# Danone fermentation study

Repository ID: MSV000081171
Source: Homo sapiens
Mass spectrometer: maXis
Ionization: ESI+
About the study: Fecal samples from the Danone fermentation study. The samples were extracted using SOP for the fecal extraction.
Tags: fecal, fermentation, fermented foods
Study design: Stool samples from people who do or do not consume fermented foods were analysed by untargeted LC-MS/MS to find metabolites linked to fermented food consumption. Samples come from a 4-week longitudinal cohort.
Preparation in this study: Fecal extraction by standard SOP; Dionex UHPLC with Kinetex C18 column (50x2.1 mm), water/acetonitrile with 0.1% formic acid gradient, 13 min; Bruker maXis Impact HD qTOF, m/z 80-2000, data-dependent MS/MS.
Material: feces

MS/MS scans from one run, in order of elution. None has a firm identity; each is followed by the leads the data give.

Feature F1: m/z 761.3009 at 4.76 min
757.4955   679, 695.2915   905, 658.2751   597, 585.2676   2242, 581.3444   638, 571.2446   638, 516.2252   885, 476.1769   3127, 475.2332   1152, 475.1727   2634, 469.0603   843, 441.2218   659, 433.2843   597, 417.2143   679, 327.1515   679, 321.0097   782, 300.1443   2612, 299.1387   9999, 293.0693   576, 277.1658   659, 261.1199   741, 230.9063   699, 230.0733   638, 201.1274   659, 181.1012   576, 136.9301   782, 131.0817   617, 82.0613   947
C39H45N4O12+; most likely C39H44N4O12 as [M+H]+. No structure assigned. Class: Tetrapyrroles and derivatives. (p = 0.79).
Peak formulas, by exact mass: 695.2915: C35H43N4O11+ loss of C4H2O; 658.2751: C36H40N3O9+; 571.2446: C33H35N2O7+; 476.1769: C20H30NO12+; 469.0603: C20H13N4O10+; 433.2843: C28H37N2O2+; 327.1515: C10H23N4O8+; 299.1387: C17H19N2O3+; 277.1658: C14H21N4O2+; 261.1199: C9H17N4O5+; 201.1274: C14H17O+; 181.1012: C14H13+; 131.0817: C5H11N2O2+
Possible structures for C39H44N4O12 [M+H]+ (probability): 21% Bilirubin glucuronide, C=CC1=C(C)C(=Cc2[nH]c(Cc3[nH]c(C=C4NC(=O)C(C)=C4C=C)c(C)c3CCC(=O)O)c(CCC(=O)OC3OC(C(=O)O)C(O)C(O)C3O)c2C)NC1=O; 13% mono(glucosyluronic acid)bilirubin, C=CC1=C(C)C(=Cc2[nH]c(Cc3[nH]c(C=C4NC(=O)C(C)=C4C=C)c(C)c3CCC(=O)OC3OC(C(=O)O)C(O)C(O)C3O)c(CCC(=O)O)c2C)NC1=O; 5% C=CC1=C(C)C(=Cc2[nH]c(Cc3[nH]c(C=C4NC(=O)C(C)=C4C=C)c(C)c3CCC(=O)O)c(CCC(=O)OC3C(O)OC(C(=O)O)C(O)C3O)c2C)NC1=O; 3% C=CC1=C(C)C(=Cc2[nH]c(Cc3[nH]c(C=C4NC(=O)C(C)=C4C=C)c(C)c3CCC(=O)OC3C(O)C(O)OC(C(=O)O)C3O)c(CCC(=O)O)c2C)NC1=O; 58% other

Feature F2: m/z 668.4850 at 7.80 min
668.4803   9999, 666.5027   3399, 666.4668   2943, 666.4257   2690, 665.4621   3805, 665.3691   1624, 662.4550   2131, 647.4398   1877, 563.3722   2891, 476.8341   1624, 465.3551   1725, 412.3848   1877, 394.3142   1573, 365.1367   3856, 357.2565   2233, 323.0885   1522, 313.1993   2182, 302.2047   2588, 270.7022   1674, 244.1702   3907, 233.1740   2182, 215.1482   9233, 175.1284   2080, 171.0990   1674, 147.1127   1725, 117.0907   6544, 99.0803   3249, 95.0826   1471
Small ions: 147.1127 C6H15N2O2+, 117.0907 C6H13O2+, 99.0803 C6H11O+. No confident formula. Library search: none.

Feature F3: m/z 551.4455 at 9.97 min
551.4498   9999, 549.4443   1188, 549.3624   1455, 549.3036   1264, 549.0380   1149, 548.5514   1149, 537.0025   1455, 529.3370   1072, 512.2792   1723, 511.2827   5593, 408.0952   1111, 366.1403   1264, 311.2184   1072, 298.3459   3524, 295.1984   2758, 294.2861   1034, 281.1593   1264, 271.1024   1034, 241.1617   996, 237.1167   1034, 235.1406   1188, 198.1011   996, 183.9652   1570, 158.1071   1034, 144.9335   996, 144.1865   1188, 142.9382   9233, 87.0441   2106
Small ions: 87.0441 C4H7O2+. No confident formula. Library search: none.
